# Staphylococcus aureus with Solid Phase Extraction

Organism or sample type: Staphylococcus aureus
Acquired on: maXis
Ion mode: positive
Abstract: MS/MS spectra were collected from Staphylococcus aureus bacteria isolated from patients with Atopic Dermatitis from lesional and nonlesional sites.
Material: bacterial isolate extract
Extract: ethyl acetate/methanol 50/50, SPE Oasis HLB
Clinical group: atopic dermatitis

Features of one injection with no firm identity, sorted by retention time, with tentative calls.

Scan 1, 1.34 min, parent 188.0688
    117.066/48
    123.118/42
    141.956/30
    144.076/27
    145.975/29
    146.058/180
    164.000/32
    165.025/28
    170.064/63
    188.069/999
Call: Ion formula probably C11H10NO2+.

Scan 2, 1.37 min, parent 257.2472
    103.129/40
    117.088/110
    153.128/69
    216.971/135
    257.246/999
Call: Ion formula C16H33O2+; adduct and structure open. This scan alone may not settle the call.

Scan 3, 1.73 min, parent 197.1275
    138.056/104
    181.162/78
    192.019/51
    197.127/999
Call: Ion formula probably C10H17N2O2+. This scan alone may not settle the call.

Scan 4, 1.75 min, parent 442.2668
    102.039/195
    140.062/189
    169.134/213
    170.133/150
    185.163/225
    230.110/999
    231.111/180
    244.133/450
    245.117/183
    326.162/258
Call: C20H36N5O6+; most likely C20H35N5O6 as [M+H]+. No structure assigned. This scan alone may not settle the call. (p = 0.75).
Possible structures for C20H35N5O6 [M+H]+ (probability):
  CCC(C)C(N)C(=O)NC(C(=O)N1CCCC1C(=O)NC(CC(N)=O)C(=O)O)C(C)C (in silico) (0.08)
  CC(C)CC(N)C(=O)NC(C(=O)N1CCCC1C(=O)NC(CC(N)=O)C(=O)O)C(C)C (in silico) (0.04)
  other (0.88)
Peak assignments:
  169.134: C9H17N2O+

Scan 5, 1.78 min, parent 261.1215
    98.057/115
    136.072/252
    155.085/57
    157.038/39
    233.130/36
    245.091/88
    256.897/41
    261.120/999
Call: C14H17N2O3+; most likely C14H16N2O3 as [M+H]+. No structure assigned.

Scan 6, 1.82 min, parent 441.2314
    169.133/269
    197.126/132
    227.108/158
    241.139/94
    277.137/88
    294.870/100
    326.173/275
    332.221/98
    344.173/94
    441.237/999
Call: C20H33N4O7+; most likely C20H32N4O7 as [M+H]+. No structure assigned. This scan alone may not settle the call. (p = 0.86).
Peak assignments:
  169.133: C9H17N2O+
  197.126: C10H17N2O2+
  241.139: C8H21N2O6+
  277.137: C11H21N2O6+
  441.237: C20H33N4O7+ (precursor)

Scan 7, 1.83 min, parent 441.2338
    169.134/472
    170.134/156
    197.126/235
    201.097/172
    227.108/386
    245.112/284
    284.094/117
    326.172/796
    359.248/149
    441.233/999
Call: C20H33N4O7+; most likely C20H32N4O7 as [M+H]+. No structure assigned. This scan alone may not settle the call. (p = 0.87).
Peak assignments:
  169.134: C9H17N2O+
  201.097: C7H13N4O3+
  227.108: C15H15O2+
  245.112: C10H17N2O5+
  326.172: C15H24N3O5+
  441.233: C20H33N4O7+ (precursor)

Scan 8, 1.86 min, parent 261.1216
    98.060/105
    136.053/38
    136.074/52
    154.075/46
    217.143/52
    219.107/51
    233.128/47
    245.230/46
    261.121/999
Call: C14H17N2O3+; most likely C14H16N2O3 as [M+H]+. No structure assigned. (p = 0.88).
Possible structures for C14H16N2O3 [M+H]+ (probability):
  cyclo(tyrosyl-prolyl), O=C1NC(Cc2ccc(O)cc2)C(=O)N2CCCC12 (0.13)
  other (0.87)
Peak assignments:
  98.060: C5H8NO+
  136.074: C8H10NO+
  233.128: C13H17N2O2+
  261.121: C14H17N2O3+ (precursor)

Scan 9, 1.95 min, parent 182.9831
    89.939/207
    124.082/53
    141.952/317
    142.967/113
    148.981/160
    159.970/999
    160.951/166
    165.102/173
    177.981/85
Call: Likely inorganic or metal-containing ion. This scan alone may not settle the call. (p = 0.76)

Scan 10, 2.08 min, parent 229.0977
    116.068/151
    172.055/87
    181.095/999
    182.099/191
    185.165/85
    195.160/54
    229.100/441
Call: Tentatively cyclo(methionylpropyl), CSCCC1NC(=O)C2CCCN2C1=O or a related isomer (C10H16N2O2S, [M+H]+). Likely class: Carboxylic acids and derivatives. (p = 0.58).
Possible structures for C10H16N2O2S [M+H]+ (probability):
  cyclo(methionylpropyl), CSCCC1NC(=O)C2CCCN2C1=O (0.58)
  other (0.42)
Peak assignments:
  181.095: C9H13N2O2+
  229.100: C10H17N2O2S+ (precursor)

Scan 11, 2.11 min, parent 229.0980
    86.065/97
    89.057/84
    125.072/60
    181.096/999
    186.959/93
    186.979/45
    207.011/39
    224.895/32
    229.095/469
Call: Tentatively cyclo(methionylpropyl), CSCCC1NC(=O)C2CCCN2C1=O or a related isomer (C10H16N2O2S, [M+H]+). Likely class: Carboxylic acids and derivatives. This scan alone may not settle the call. (p = 0.58).
Possible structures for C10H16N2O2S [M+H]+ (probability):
  cyclo(methionylpropyl), CSCCC1NC(=O)C2CCCN2C1=O (0.58)
  other (0.42)
Peak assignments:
  125.072: C6H9N2O+
  181.096: C9H13N2O2+

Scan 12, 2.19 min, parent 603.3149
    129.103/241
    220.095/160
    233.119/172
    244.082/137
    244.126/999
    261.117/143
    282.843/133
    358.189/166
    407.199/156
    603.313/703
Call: Ion formula probably C29H43N6O8+. This scan alone may not settle the call. (p = 0.72).
Possible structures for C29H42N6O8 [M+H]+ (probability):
  CC(C)C(N)C(=O)N1CCCC1C(=O)NC(Cc1ccc(O)cc1)C(=O)N1CCCC1C(=O)NC(CCC(N)=O)C(=O)O (0.24)
  other (0.76)
Peak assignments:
  129.103: C6H13N2O+
  220.095: C12H14NO3+
  603.313: C29H43N6O8+ (precursor)

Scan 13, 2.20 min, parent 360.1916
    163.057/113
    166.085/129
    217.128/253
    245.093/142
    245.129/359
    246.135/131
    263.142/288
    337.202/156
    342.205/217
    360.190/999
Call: Tentatively Pro-Phe-Pro, O=C(NC(Cc1ccccc1)C(=O)N1CCCC1C(=O)O)C1CCCN1 or a related isomer (C19H25N3O4, [M+H]+). Likely class: Polypeptides. This scan alone may not settle the call. (p = 0.65).
Possible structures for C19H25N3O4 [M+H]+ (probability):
  Pro-Phe-Pro, O=C(NC(Cc1ccccc1)C(=O)N1CCCC1C(=O)O)C1CCCN1 (0.65)
  Phe-Pro-Pro, NC(Cc1ccccc1)C(=O)N1CCCC1C(=O)N1CCCC1C(=O)O (0.07)
  other (0.28)
Peak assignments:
  166.085: C9H12NO2+
  245.129: C14H17N2O2+
  360.190: C19H26N3O4+ (precursor)

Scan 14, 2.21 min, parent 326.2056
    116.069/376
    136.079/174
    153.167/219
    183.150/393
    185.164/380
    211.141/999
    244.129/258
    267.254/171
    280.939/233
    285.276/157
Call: Ion formula probably C16H28N3O4+. This scan alone may not settle the call. Much of the strong signal is not assigned to this ion.

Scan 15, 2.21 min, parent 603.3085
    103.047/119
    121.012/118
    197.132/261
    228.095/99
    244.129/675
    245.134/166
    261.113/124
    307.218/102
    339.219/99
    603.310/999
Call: Tentatively CC(C)C(N)C(=O)N1CCCC1C(=O)NC(Cc1ccc(O)cc1)C(=O)N1CCCC1C(=O)NC(CCC(N)=O)C(=O)O or a related isomer (C29H42N6O8, [M+H]+). Likely class: Polypeptides. This scan alone may not settle the call. (p = 0.61).
Possible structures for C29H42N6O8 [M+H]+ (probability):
  CC(C)C(N)C(=O)N1CCCC1C(=O)NC(Cc1ccc(O)cc1)C(=O)N1CCCC1C(=O)NC(CCC(N)=O)C(=O)O (0.61)
  other (0.39)
Peak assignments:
  197.132: C15H17+
  244.129: C10H18N3O4+
  603.310: C29H43N6O8+ (precursor)

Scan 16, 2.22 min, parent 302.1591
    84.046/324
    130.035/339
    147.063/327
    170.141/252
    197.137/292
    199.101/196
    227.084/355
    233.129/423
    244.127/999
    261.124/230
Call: Ion formula probably C14H24NO6+. This scan alone may not settle the call. Much of the strong signal is not assigned to this ion.

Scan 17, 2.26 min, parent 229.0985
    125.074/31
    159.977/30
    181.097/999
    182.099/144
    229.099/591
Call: Tentatively cyclo(methionylpropyl), CSCCC1NC(=O)C2CCCN2C1=O or a related isomer (C10H16N2O2S, [M+H]+). (p = 0.58).
Possible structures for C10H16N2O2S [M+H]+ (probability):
  cyclo(methionylpropyl), CSCCC1NC(=O)C2CCCN2C1=O (0.58)
  other (0.42)
Peak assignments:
  181.097: C9H13N2O2+
  229.099: C10H17N2O2S+ (precursor)

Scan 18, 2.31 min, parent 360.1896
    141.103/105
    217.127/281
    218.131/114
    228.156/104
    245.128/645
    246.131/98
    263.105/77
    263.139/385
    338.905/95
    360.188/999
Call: Tentatively Pro-Phe-Pro, O=C(NC(Cc1ccccc1)C(=O)N1CCCC1C(=O)O)C1CCCN1 or a related isomer (C19H25N3O4, [M+H]+). Likely class: Polypeptides. (p = 0.66).
Possible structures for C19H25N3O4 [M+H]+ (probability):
  Pro-Phe-Pro, O=C(NC(Cc1ccccc1)C(=O)N1CCCC1C(=O)O)C1CCCN1 (0.66)
  Phe-Pro-Pro, NC(Cc1ccccc1)C(=O)N1CCCC1C(=O)N1CCCC1C(=O)O (0.08)
  other (0.26)
Peak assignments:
  141.103: C7H13N2O+
  245.128: C14H17N2O2+
  263.105: C18H15O2+
  263.139: C14H19N2O3+
  360.188: C19H26N3O4+ (precursor)

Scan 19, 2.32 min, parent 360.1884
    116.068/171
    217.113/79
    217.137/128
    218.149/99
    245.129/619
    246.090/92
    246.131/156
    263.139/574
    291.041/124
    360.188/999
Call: C19H26N3O4+; most likely C19H25N3O4 as [M+H]+. No structure assigned. This scan alone may not settle the call. (p = 0.71).
Possible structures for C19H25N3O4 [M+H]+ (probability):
  Pro-Phe-Pro, O=C(NC(Cc1ccccc1)C(=O)N1CCCC1C(=O)O)C1CCCN1 (0.28)
  Phe-Pro-Pro, NC(Cc1ccccc1)C(=O)N1CCCC1C(=O)N1CCCC1C(=O)O (0.03)
  Pro-Pro-Phe, O=C(O)C(Cc1ccccc1)NC(=O)C1CCCN1C(=O)C1CCCN1 (0.03)
  other (0.66)
Peak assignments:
  116.068: C5H10NO2+
  218.149: C9H20N3O3+
  245.129: C14H17N2O2+
  246.090: C17H12NO+
  263.139: C14H19N2O3+
  360.188: C19H26N3O4+ (precursor)

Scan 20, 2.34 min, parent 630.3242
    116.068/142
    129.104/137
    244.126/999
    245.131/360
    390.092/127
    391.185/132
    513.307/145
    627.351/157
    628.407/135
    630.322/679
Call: C30H44N7O8+; most likely C30H43N7O8 as [M+H]+. No structure assigned. Likely class: Polypeptides. This scan alone may not settle the call. (p = 0.91).
Possible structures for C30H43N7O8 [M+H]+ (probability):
  NCCCCC(NC(=O)C1CCC(=O)N1)C(=O)NC(Cc1ccccc1)C(=O)N1CCCC1C(=O)NC(CCC(N)=O)C(=O)O (in silico) (0.21)
  other (0.79)
Peak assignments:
  390.092: C17H16N3O8+
  513.307: C28H41N4O5+
  630.322: C30H44N7O8+ (precursor)

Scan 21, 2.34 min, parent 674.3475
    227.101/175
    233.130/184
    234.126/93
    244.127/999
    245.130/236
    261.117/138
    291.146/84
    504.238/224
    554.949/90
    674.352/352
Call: Ion formula probably C32H48N7O9+. (p = 0.58).
Possible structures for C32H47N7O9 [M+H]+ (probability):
  CC(N)C(=O)NC(C(=O)N1CCCC1C(=O)NC(Cc1ccc(O)cc1)C(=O)N1CCCC1C(=O)NC(CCC(N)=O)C(=O)O)C(C)C (0.21)
  other (0.79)
Peak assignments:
  234.126: C17H16N+
  674.352: C32H48N7O9+ (precursor)

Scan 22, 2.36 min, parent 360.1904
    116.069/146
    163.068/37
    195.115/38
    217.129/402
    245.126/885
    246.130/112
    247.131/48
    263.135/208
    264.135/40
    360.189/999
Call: Tentatively Pro-Phe-Pro, O=C(NC(Cc1ccccc1)C(=O)N1CCCC1C(=O)O)C1CCCN1 or a related isomer (C19H25N3O4, [M+H]+). Likely class: Polypeptides. (p = 0.69).
Possible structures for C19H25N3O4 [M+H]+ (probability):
  Pro-Phe-Pro, O=C(NC(Cc1ccccc1)C(=O)N1CCCC1C(=O)O)C1CCCN1 (0.69)
  Phe-Pro-Pro, NC(Cc1ccccc1)C(=O)N1CCCC1C(=O)N1CCCC1C(=O)O (0.08)
  other (0.23)
Peak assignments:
  116.069: C5H10NO2+
  195.115: C15H15+
  245.126: C14H17N2O2+
  263.135: C14H19N2O3+
  360.189: C19H26N3O4+ (precursor)

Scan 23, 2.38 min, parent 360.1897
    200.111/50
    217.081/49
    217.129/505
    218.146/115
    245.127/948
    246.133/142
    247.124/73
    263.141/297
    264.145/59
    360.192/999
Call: Tentatively Pro-Phe-Pro, O=C(NC(Cc1ccccc1)C(=O)N1CCCC1C(=O)O)C1CCCN1 or a related isomer (C19H25N3O4, [M+H]+). Likely class: Polypeptides. (p = 0.68).
Possible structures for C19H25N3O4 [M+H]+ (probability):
  Pro-Phe-Pro, O=C(NC(Cc1ccccc1)C(=O)N1CCCC1C(=O)O)C1CCCN1 (0.68)
  Phe-Pro-Pro, NC(Cc1ccccc1)C(=O)N1CCCC1C(=O)N1CCCC1C(=O)O (0.08)
  other (0.24)
Peak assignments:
  245.127: C14H17N2O2+
  247.124: C17H15N2+
  360.192: C19H26N3O4+ (precursor)

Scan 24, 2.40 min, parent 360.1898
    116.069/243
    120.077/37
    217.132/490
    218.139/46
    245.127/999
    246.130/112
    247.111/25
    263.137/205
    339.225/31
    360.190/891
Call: Likely Pro-Phe-Pro, O=C(NC(Cc1ccccc1)C(=O)N1CCCC1C(=O)O)C1CCCN1 or a close isomer (C19H25N3O4, [M+H]+). Likely class: Polypeptides. (p = 0.70).
Possible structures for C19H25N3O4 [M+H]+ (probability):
  Pro-Phe-Pro, O=C(NC(Cc1ccccc1)C(=O)N1CCCC1C(=O)O)C1CCCN1 (0.70)
  Phe-Pro-Pro, NC(Cc1ccccc1)C(=O)N1CCCC1C(=O)N1CCCC1C(=O)O (0.08)
  other (0.22)
Peak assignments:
  116.069: C5H10NO2+
  217.132: C13H17N2O+
  218.139: C10H20NO4+
  245.127: C14H17N2O2+
  263.137: C14H19N2O3+
  360.190: C19H26N3O4+ (precursor)

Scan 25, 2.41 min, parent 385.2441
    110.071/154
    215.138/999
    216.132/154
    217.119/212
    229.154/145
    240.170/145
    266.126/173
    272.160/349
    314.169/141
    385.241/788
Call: C18H33N4O5+; most likely C18H32N4O5 as [M+H]+. No structure assigned. Likely class: Polypeptides. This scan alone may not settle the call. (p = 0.92).
Possible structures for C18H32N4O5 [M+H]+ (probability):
  CCC(C)C(N)C(=O)NCC(=O)N1CCCC1C(=O)NC(C(=O)O)C(C)C (in silico) (0.06)
  CC(C)CC(N)C(=O)NCC(=O)N1CCCC1C(=O)NC(C(=O)O)C(C)C (in silico) (0.06)
  other (0.88)
Peak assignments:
  110.071: C5H8N3+
  215.138: C10H19N2O3+
  216.132: C9H18N3O3+
  217.119: C9H17N2O4+
  229.154: C11H21N2O3+
  240.170: C12H22N3O2+
  272.160: C12H22N3O4+
  314.169: C14H24N3O5+
  385.241: C18H33N4O5+ (precursor)

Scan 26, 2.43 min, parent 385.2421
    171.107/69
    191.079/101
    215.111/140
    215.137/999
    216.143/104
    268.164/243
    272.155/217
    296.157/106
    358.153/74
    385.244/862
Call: C18H33N4O5+; most likely C18H32N4O5 as [M+H]+. No structure assigned. Likely class: Polypeptides. This scan alone may not settle the call. (p = 0.92).
Possible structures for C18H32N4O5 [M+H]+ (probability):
  CCC(C)C(N)C(=O)NCC(=O)N1CCCC1C(=O)NC(C(=O)O)C(C)C (in silico) (0.06)
  CC(C)CC(N)C(=O)NCC(=O)N1CCCC1C(=O)NC(C(=O)O)C(C)C (in silico) (0.06)
  other (0.88)
Peak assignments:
  215.111: C8H15N4O3+
  215.137: C10H19N2O3+
  268.164: C13H22N3O3+
  296.157: C14H22N3O4+
  385.244: C18H33N4O5+ (precursor)

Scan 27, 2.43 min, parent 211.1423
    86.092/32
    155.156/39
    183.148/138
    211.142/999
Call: C11H19N2O2+; most likely C11H18N2O2 as [M+H]+. No structure assigned. Likely class: Carboxylic acids and derivatives. (p = 0.84).
Possible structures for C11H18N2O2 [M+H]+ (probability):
  Cyclo(proline-leucine), CC(C)CC1NC(=O)C2CCCN2C1=O (0.30)
  other (0.70)
Peak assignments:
  183.148: C10H19N2O+
  211.142: C11H19N2O2+ (precursor)

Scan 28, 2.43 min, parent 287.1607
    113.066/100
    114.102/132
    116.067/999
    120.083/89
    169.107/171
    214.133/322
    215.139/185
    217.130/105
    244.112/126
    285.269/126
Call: Ion formula probably C13H23N2O5+. This scan alone may not settle the call.

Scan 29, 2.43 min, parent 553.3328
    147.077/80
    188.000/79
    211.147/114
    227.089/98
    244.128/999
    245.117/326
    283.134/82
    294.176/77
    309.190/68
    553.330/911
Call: Ion formula probably C26H45N6O7+. This scan alone may not settle the call. (p = 0.73).
Possible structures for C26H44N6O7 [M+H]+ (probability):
  CC(C)CC(N)C(=O)N1CCCC1C(=O)NC(C(=O)N1CCCC1C(=O)NC(CCC(N)=O)C(=O)O)C(C)C (0.27)
  other (0.73)
Peak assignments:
  147.077: C5H11N2O3+
  211.147: C16H19+
  244.128: C10H18N3O4+
  294.176: C10H24N5O5+
  553.330: C26H45N6O7+ (precursor)

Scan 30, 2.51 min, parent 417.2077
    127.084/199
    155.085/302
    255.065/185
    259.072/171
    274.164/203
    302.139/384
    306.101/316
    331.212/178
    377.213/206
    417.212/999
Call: C21H29N4O5+; most likely C21H28N4O5 as [M+H]+. No structure assigned. Likely class: Polypeptides. This scan alone may not settle the call. (p = 0.86).
Possible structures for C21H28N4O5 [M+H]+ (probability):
  NCC(=O)N1CCCC1C(=O)NC(Cc1ccccc1)C(=O)N1CCCC1C(=O)O (in silico) (0.13)
  other (0.87)
Peak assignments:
  155.085: C12H11+
  255.065: C15H11O4+
  274.164: C13H24NO5+
  302.139: C17H20NO4+
  331.212: C18H27N4O2+
  417.212: C21H29N4O5+ (precursor)
